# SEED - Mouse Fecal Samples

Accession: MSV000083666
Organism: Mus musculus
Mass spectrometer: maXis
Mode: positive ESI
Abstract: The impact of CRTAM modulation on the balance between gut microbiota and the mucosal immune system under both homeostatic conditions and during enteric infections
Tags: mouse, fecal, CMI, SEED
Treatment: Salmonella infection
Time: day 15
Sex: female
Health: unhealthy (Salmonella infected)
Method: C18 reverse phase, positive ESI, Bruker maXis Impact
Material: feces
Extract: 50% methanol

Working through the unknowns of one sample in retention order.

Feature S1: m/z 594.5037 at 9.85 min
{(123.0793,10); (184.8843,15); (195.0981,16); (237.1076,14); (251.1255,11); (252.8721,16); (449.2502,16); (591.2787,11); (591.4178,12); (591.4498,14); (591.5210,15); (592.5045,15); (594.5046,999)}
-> Ion formula C34H69NNaO5+; adduct and structure open. Another ion of the same compound would help confirm this.

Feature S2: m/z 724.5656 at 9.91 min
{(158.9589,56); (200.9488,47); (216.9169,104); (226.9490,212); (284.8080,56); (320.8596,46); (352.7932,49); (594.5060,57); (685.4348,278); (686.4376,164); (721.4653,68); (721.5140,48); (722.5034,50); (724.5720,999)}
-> Tentative composition C40H79NNaO8+. Another ion of the same compound would help confirm this.

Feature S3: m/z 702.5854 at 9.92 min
{(158.9626,47); (216.9186,57); (226.9505,141); (266.2812,40) (C18H36N+); (284.2899,92) (C18H38NO+); (285.2930,48); (522.5273,214); (523.5322,94); (540.5294,61) (C34H70NO3+); (560.4971,51); (578.5085,44); (632.4998,999) (C35H70NO8+ (C5H10 lost)); (633.5043,408); (634.5098,100)}
-> Probably HexCer 34:0;O2, C40H79NO8, as [M+H]+.

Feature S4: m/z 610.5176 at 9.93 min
{(200.9488,26); (252.2656,75) (C17H34N+); (264.2662,999) (C18H34N+); (265.2692,215); (266.2783,23); (282.2771,158) (C18H36NO+); (283.2805,44); (592.5071,27)}
-> Probably Cer 40:7;O2, C40H67NO3, as [M+H]+.

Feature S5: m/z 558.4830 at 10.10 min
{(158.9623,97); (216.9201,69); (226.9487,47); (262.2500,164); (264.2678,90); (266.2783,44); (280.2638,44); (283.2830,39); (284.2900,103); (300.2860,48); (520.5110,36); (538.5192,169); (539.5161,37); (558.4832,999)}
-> Ion formula C34H65NNaO3+; adduct and structure open. Another ion of the same compound would help confirm this.

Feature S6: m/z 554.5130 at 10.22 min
{(252.2662,258) (C17H34N+); (253.2690,54); (264.2662,999) (C18H34N+); (265.2694,207); (282.2768,139) (C18H36NO+); (283.2805,29); (518.4901,42) (C34H64NO2+ (2 H2O lost)); (536.5026,21); (551.6303,339); (552.6335,92)}
-> A weak lead: Cer 34:1;O3, C34H67NO4, [M+H]+.

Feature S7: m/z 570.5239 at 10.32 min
{(252.2669,77) (C17H34N+); (264.2670,999) (C18H34N+); (265.2706,216); (266.2798,258) (C18H36N+); (282.2780,155) (C18H36NO+); (284.2918,753) (C18H38NO+); (285.2953,148); (302.3015,99) (C18H40NO2+); (308.2929,94) (C20H38NO+); (534.5238,372); (535.5246,113); (552.5342,616); (553.5342,312); (554.5383,75)}
-> Tentative composition C38H68NO2+. Another ion of the same compound would help confirm this.

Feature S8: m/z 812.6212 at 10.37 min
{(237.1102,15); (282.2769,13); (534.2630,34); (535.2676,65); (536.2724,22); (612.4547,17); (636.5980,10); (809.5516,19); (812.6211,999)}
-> Ion formula C44H87NNaO10+; adduct and structure open. Another ion of the same compound would help confirm this.

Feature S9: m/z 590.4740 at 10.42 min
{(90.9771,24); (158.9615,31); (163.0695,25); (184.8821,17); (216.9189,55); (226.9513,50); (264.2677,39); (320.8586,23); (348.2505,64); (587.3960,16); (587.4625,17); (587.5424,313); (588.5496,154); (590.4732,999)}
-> Tentative composition C34H65NNaO5+.

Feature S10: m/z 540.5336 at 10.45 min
{(200.9502,659); (256.2623,210) (C16H34NO+); (264.2650,430) (C18H34N+); (270.2746,133) (C17H36NO+); (282.2762,999) (C18H36NO+); (283.2813,144); (284.2918,368) (C18H38NO+); (285.2976,164); (300.2864,981) (C18H38NO2+); (301.2891,279); (302.2959,99); (311.2912,213) (C20H39O2+); (538.5874,108); (540.5330,569) (precursor)}
-> Ion C34H70NO3+, likely [M+H]+ of C34H69NO3; structure open.

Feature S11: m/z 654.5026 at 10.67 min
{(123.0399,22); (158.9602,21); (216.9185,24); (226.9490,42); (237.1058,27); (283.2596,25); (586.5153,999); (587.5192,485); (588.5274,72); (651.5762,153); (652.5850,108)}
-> Likely inorganic or metal-containing ion.

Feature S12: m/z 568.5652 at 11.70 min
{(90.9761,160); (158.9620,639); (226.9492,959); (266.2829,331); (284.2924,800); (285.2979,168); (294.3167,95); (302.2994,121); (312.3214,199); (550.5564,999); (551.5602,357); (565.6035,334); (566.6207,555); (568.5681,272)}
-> Probably Cer 36:0;O2, C36H73NO3, as [M+H]+.

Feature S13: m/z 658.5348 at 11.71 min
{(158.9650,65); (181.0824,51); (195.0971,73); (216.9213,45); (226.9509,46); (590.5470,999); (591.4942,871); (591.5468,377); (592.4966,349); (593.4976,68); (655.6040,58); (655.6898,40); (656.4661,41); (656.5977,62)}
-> Likely inorganic or metal-containing ion.

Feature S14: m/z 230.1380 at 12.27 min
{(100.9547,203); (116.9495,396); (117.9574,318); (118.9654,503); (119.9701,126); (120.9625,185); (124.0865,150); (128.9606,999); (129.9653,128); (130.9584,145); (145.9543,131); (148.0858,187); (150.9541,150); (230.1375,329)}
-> Tentative composition C12H16N5+. Another ion of the same compound would help confirm this. Much of the strong signal is not assigned to this ion.
